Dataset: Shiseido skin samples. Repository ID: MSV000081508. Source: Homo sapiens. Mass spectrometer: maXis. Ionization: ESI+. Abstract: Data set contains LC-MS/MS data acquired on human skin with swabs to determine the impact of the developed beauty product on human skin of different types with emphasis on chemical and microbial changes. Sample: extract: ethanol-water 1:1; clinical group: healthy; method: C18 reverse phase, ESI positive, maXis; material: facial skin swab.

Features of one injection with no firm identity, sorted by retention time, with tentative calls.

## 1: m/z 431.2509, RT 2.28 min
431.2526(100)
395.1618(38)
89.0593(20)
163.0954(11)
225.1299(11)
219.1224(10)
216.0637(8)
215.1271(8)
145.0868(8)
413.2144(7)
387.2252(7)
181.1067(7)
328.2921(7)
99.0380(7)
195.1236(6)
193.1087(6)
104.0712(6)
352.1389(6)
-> Fragments with one fitting formula: 104.0712 C4H10NO2+, 89.0593 C4H9O2+.

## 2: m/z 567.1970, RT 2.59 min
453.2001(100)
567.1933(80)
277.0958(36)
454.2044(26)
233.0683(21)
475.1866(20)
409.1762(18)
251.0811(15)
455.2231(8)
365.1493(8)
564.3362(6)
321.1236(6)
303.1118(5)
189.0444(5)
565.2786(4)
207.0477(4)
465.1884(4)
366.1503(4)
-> Ranked ion formulas (unconfirmed): C29H31N2O10+ (score 0.18, explains 93%).

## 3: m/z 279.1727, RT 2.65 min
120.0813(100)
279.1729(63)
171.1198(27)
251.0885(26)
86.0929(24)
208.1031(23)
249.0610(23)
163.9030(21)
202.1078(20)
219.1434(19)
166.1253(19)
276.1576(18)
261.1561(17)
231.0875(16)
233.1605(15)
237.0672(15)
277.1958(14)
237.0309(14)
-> Tentative composition C15H23N2O3+. This scan alone may not settle the call. Much of the strong signal is not assigned to this ion.

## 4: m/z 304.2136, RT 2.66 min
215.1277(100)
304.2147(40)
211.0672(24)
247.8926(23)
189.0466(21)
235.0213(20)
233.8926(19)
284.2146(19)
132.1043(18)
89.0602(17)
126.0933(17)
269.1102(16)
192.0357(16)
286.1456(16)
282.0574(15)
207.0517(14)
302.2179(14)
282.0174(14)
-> Tentative composition C15H30NO5+. This scan alone may not settle the call.

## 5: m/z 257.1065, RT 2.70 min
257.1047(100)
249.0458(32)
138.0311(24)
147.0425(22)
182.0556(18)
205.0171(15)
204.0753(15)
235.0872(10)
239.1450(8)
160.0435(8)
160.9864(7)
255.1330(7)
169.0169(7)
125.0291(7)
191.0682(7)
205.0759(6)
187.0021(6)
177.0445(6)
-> Unknown.

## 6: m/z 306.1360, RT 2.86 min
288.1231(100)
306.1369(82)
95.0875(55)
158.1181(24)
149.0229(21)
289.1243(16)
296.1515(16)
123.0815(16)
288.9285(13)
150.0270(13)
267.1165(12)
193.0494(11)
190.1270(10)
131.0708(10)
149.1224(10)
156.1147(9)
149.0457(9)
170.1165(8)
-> Losses from the precursor: H2O to 288.1231. Ranked ion formulas (unconfirmed): C16H20NO5+ (score 0.78, explains 62%). If right, neutral C16H19NO5, [M+H]+. If C16H20NO5+: fragments: 288.1231 C16H18NO4+, 193.0494 C10H9O4+, 170.1165 C9H16NO2+, 158.1181 C8H16NO2+, 149.0457 C5H9O5+, 149.0229 C8H5O3+, 131.0708 C6H11O3+, 123.0815 C8H11O+, 95.0875 C7H11+.

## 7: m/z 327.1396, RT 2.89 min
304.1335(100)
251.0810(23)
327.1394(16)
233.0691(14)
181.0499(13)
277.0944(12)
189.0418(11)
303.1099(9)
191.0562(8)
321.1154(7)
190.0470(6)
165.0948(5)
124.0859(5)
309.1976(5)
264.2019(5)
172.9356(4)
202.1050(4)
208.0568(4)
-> Reads as metal adduct ion. Confidence 0.56.

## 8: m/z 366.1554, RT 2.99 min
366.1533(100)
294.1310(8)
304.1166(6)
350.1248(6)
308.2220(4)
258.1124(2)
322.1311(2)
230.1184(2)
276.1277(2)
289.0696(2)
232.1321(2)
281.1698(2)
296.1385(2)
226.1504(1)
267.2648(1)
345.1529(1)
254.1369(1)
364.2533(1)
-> No annotation.
